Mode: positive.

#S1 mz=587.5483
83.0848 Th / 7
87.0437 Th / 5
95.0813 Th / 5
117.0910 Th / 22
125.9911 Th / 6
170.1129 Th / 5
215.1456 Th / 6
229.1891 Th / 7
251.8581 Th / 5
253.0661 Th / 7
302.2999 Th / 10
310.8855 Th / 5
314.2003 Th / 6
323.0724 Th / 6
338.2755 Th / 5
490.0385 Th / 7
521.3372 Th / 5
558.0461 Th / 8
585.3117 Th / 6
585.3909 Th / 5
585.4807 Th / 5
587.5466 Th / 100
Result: Ion formula probably C36H72N2NaO2+. Another ion of the same compound would help confirm this. Eluted at 534 s.

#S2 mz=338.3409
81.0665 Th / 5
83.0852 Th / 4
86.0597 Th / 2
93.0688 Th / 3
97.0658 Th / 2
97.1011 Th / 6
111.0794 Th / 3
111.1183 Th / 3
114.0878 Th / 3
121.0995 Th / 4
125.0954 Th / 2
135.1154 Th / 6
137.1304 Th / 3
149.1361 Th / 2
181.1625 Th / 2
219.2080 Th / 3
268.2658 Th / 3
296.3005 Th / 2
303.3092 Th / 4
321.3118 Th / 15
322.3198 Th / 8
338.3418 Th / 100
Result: Ion formula C22H44NO+; adduct and structure open. This scan alone may not settle the call. Eluted at 502 s.

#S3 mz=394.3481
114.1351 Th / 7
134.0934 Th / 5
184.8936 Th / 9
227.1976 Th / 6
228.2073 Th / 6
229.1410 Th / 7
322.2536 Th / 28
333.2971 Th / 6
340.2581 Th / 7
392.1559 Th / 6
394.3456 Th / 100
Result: [M+H]+ of C28H43N; a weak lead is DODPA, CC(C)(C)CC(C)(C)c1ccc(Nc2ccc(C(C)(C)CC(C)(C)C)cc2)cc1 or something close to it. Eluted at 543 s.

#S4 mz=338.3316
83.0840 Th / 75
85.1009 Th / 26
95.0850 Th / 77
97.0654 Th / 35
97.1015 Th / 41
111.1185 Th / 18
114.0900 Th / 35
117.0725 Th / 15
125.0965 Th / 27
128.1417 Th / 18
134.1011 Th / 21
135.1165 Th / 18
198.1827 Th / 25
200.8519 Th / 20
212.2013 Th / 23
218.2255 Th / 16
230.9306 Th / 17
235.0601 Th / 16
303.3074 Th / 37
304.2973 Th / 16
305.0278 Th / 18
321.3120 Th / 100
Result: By mass alone: 135.1165 C10H15+, 125.0965 C8H13O+, 97.1015 C7H13+, 97.0654 C6H9O+, 95.0850 C7H11+, 85.1009 C6H13+. Eluted at 506 s.

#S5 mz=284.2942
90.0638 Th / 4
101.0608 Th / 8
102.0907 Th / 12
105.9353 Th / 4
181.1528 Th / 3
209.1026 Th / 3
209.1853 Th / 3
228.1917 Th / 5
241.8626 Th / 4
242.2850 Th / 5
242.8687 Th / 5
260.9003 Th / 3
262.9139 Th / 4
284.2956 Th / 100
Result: Likely formula C18H37NO ([M+H]+, ion C18H38NO+). Eluted at 463 s.

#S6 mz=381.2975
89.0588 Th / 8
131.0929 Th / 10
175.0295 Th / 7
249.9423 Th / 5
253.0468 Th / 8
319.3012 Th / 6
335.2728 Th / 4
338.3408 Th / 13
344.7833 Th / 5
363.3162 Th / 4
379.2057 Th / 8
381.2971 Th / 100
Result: Ion formula probably C23H41O4+. This scan alone may not settle the call. Eluted at 467 s.

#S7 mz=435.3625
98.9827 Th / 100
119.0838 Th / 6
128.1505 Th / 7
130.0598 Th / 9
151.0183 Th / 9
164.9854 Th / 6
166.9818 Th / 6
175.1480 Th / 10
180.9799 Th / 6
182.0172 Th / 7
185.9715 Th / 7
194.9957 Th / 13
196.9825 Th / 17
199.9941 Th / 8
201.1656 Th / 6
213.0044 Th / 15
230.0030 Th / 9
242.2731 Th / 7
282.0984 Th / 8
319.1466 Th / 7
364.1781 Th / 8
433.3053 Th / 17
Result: Ion formula probably C24H52O4P+. This scan alone may not settle the call. Eluted at 514 s.

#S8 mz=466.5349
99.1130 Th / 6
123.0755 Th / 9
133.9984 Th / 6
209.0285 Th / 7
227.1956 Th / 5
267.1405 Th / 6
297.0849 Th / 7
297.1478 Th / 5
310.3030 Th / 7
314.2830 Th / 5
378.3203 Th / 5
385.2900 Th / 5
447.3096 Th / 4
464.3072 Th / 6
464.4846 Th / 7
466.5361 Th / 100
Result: Ion formula probably C32H68N+. This scan alone may not settle the call. Eluted at 532 s.

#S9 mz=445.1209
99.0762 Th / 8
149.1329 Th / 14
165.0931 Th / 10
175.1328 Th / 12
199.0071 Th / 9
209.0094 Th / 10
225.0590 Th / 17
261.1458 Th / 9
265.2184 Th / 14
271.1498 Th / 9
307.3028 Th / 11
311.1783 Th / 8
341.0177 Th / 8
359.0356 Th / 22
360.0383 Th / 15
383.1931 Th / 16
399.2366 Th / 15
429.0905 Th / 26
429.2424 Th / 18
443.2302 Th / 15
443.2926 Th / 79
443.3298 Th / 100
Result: Ion formula probably C20H26KN2O5S+. This scan alone may not settle the call. Much of the strong signal is not assigned to this ion. Eluted at 516 s.

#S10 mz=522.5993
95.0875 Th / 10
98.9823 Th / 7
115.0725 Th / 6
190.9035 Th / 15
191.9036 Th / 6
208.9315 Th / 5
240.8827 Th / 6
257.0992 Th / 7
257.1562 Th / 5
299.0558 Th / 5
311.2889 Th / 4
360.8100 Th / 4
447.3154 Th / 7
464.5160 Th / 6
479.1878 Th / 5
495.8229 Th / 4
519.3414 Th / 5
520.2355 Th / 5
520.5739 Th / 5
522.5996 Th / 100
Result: Ion formula probably C36H76N+. This scan alone may not settle the call. Eluted at 525 s.

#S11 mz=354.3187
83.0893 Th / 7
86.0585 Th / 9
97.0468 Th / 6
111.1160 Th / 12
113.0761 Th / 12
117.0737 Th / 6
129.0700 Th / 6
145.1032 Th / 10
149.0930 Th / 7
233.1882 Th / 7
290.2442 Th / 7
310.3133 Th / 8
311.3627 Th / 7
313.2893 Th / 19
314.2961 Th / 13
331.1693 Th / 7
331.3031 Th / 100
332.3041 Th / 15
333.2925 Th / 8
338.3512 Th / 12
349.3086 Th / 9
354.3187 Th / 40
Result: By mass alone: 129.0700 C10H9+, 111.1160 C8H15+. Eluted at 451 s.

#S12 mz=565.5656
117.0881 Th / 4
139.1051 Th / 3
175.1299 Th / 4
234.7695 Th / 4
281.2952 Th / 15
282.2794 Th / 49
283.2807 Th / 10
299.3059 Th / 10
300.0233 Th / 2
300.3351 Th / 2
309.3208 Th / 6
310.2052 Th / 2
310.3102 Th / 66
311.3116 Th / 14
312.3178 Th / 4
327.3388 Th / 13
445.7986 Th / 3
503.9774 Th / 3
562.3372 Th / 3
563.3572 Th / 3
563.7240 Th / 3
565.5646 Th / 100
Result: Likely N-[2-(hexadecanoylamino)ethyl]octadecanamide, CCCCCCCCCCCCCCCCCC(=O)NCCNC(=O)CCCCCCCCCCCCCCC or a close isomer (C36H72N2O2, [M+H]+). Likely class: Fatty Acyls. This scan alone may not settle the call. (p = 0.74). Eluted at 532 s.
Structure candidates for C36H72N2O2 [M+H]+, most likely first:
N-[2-(hexadecanoylamino)ethyl]octadecanamide, CCCCCCCCCCCCCCCCCC(=O)NCCNC(=O)CCCCCCCCCCCCCCC (74%)
something else (26%)
Annotated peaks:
281.2952: C18H37N2+
282.2794: C18H36NO+
299.3059: C18H39N2O+
310.3102: C20H40NO+
565.5646: precursor

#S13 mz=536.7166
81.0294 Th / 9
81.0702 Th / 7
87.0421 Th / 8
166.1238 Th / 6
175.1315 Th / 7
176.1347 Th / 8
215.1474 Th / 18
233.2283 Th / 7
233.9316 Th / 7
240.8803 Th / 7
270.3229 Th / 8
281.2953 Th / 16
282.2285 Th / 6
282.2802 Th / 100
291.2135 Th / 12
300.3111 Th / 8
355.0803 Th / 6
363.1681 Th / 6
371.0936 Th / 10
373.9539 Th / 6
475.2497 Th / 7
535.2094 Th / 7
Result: By mass alone: 81.0702 C6H9+. Eluted at 527 s.

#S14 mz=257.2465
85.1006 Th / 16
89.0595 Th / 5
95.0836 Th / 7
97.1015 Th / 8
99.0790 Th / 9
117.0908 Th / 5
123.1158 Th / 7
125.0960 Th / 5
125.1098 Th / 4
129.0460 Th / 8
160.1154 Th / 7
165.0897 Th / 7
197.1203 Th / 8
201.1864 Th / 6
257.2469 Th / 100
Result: Likely formula C16H32O2 ([M+H]+, ion C16H33O2+). Eluted at 455 s.

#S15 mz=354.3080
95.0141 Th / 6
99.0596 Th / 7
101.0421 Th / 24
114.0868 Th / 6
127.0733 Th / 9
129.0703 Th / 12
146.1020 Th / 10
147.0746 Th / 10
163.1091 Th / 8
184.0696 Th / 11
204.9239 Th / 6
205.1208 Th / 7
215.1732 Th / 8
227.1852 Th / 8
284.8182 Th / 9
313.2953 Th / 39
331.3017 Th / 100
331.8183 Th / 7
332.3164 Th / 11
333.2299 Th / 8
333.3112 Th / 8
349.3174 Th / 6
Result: Ion formula probably C22H41O3+. What was isolated is the M+1 isotope of that ion. Eluted at 472 s.

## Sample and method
Acquired on: maXis
Study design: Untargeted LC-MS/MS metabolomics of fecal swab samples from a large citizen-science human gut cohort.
Run type: blank
Project: AmericanGut3K dataset
Accession: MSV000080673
